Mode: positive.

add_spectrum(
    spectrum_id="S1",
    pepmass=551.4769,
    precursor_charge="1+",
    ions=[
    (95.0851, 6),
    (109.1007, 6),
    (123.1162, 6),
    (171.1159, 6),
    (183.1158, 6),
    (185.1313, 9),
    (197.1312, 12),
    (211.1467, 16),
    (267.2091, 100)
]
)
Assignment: Ion formula probably C38H63O2+. RT 59.5 min.
Structure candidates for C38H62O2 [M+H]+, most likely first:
  0.18 CCCCCCCCCCCCCCCCCC(=O)OCC=C(C)C=CC=C(C)C=CC1=C(C)C=CCC1(C)C (in silico)
  0.82 none of these
Fragment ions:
  267.2091 C20H27+
  211.1467 C16H19+
  197.1312 C15H17+
  185.1313 C14H17+
  183.1158 C14H15+
  171.1159 C13H15+
  123.1162 C9H15+
  109.1007 C8H13+
  95.0851 C7H11+

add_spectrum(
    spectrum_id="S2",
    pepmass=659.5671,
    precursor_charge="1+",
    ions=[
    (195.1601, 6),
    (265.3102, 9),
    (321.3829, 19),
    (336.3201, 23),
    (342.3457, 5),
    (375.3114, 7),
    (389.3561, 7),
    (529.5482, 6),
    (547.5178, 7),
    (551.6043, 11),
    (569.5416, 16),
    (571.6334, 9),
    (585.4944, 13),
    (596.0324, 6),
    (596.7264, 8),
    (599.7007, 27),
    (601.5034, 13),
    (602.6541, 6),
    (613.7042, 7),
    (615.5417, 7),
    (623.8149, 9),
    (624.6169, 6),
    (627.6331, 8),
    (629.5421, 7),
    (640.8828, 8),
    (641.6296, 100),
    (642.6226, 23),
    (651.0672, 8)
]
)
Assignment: Reads as inorganic or metal-containing ion. RT 59.6 min.

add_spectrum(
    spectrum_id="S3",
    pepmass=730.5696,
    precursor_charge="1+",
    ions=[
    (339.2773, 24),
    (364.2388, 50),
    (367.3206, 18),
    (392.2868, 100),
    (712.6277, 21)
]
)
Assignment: Ion formula C41H81NO7P+; adduct and structure open. RT 59.6 min.

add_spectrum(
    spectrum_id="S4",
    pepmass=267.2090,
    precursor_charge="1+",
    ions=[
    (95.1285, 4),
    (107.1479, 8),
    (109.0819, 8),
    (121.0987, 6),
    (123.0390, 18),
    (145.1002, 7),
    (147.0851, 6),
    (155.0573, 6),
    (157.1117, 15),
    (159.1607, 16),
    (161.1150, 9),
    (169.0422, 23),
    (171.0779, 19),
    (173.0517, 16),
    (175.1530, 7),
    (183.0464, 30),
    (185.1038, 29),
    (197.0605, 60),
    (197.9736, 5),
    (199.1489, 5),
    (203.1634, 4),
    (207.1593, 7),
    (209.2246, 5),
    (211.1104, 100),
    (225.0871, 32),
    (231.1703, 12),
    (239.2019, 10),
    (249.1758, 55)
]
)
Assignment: Ion formula C20H27+; adduct and structure open. A better scan would help confirm this. Much of the strong signal is not assigned to this ion. RT 59.7 min.

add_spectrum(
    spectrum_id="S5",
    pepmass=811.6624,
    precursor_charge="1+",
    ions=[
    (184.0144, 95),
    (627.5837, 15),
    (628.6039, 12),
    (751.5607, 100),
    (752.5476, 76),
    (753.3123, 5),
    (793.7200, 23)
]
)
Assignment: Ion formula probably C47H92N2O6P+. This ion alone may not settle the call. Much of the strong signal is not assigned to this ion. RT 59.8 min.

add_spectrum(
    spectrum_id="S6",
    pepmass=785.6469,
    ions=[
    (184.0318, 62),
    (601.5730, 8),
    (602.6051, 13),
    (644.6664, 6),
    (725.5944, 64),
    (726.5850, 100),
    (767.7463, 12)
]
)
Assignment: Ion formula C45H90N2O6P+; adduct and structure open. RT 59.9 min.

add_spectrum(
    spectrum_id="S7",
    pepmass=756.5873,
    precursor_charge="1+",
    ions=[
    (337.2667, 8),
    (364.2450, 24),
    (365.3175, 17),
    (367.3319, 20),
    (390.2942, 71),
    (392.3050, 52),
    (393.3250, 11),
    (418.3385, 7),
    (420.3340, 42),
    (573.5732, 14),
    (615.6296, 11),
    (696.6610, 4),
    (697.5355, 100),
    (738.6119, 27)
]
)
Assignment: Ion formula probably C43H83NO7P+. A better scan would help confirm this. RT 59.9 min.
Fragment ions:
  697.5355 C40H76NO6P+•
  364.2450 C21H34NO4+

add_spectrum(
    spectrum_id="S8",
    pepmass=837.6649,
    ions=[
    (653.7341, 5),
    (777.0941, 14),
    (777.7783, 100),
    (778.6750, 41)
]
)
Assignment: Ion formula probably C47H93N2NaO6P+. The selected precursor is its M+2 isotope peak. RT 60.4 min.

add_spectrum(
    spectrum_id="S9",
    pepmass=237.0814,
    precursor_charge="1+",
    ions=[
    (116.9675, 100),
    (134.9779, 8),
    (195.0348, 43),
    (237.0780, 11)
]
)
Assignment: Reads as calcium adduct ion (CaC8H21O3S+). RT 60.4 min.

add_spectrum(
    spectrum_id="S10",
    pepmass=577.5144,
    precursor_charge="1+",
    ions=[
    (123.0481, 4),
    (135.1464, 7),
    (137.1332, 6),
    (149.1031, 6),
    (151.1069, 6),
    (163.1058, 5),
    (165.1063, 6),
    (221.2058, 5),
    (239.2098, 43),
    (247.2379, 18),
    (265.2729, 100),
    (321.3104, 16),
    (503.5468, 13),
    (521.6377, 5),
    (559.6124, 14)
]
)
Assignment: Ion formula C37H69O4+; adduct and structure open. A better scan would help confirm this. RT 61.0 min.

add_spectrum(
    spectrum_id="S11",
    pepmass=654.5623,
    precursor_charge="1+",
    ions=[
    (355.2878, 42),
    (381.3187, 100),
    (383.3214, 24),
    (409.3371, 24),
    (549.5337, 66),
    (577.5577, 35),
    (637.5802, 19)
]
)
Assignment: Ion formula C39H76NO6+; adduct and structure open. A better scan would help confirm this. RT 61.1 min.

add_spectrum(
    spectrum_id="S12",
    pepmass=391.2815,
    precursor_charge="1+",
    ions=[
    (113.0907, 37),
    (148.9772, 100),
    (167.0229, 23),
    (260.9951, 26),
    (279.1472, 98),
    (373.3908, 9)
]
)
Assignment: Ion formula probably C24H39O4+. A better scan would help confirm this. Much of the strong signal is not assigned to this ion. RT 61.1 min.

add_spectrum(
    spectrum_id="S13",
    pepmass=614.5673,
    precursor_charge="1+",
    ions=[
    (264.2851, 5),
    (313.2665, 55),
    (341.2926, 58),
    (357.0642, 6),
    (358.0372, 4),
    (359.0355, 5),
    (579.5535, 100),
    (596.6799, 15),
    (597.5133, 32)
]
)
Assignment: Ion formula probably C37H76NO5+. A better scan would help confirm this. RT 61.4 min.

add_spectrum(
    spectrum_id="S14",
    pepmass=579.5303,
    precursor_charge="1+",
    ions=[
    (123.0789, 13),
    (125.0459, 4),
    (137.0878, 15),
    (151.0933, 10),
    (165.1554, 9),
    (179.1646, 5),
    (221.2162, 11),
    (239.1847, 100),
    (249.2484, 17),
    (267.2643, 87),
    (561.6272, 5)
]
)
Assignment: Ion formula C37H71O4+; adduct and structure open. A better scan would help confirm this. RT 61.4 min.

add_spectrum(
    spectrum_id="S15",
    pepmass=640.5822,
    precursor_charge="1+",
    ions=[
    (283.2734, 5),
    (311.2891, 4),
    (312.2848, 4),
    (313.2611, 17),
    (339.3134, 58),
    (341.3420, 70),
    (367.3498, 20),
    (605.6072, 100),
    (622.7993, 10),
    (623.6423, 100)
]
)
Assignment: Ion formula C39H78NO5+; adduct and structure open. A better scan would help confirm this. Much of the strong signal is not assigned to this ion. RT 61.6 min.

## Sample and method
Sample origin: Mus musculus
Instrument: LTQ Orbitrap Velos Pro
Run details: time: 7 days; material: lung; method: lipidomics LC-MS/MS positive mode, LTQ Orbitrap Velos Pro
Data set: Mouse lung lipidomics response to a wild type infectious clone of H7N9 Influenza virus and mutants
